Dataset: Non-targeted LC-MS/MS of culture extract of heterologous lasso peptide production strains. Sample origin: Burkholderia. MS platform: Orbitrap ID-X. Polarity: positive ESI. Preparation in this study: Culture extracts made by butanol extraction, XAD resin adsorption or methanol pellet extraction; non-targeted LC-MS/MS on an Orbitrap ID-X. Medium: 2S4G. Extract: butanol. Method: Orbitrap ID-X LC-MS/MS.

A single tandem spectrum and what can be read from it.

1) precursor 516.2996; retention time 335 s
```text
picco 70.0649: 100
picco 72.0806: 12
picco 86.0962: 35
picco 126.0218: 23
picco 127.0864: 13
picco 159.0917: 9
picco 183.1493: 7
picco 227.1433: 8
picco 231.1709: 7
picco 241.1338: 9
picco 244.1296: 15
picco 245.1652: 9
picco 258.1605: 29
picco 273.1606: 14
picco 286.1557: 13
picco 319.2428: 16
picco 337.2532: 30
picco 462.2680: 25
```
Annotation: Precursor loses 3 H2O to 462.2680. Tentative composition C27H40N5O5+. The selected precursor is its M+2 isotope peak. (p = 0.53)
